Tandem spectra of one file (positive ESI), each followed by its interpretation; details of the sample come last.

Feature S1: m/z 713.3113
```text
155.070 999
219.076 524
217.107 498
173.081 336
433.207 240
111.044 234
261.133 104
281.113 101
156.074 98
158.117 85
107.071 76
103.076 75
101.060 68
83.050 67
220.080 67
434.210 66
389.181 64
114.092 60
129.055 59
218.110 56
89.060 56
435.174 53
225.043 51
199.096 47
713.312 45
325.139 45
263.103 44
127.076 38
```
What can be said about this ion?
By mass alone: 107.071 C4H11O3+, 89.060 C4H9O2+. RT = 4.7 min

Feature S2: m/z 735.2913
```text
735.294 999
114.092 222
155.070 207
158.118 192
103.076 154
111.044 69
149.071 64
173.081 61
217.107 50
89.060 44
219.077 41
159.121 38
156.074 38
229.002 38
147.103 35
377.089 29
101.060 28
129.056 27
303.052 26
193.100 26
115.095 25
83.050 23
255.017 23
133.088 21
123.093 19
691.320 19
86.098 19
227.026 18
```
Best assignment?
By mass alone: 89.060 C4H9O2+, 86.098 C5H12N+. Possible markers: 89.060 (polyethylene glycol unit). RT = 4.7 min

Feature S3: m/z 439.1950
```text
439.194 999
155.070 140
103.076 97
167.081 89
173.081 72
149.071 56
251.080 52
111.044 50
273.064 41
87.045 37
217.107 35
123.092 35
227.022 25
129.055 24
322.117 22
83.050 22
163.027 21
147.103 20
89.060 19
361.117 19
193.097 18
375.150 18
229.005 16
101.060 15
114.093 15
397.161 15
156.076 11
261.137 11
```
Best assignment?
Best ion formula, uncertain: C20H32NaO9+. This ion alone may not settle the call. RT = 4.7 min.
Fragment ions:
- 83.050 = C5H7O+
- 87.045 = C4H7O2+
- 89.060 = C4H9O2+
- 101.060 = C5H9O2+
- 103.076 = C5H11O2+
- 111.044 = C6H7O2+
- 129.055 = C6H9O3+
- 439.194 = C20H32NaO9+ precursor

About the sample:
Organism or sample type: Homo sapiens
MS platform: Q Exactive
Preparation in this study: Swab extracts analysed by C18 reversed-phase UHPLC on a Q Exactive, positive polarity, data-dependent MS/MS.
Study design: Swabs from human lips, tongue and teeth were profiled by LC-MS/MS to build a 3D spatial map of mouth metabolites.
Material: mouth swab
Method: C18 RP-UHPLC, Q Exactive, positive mode
Study: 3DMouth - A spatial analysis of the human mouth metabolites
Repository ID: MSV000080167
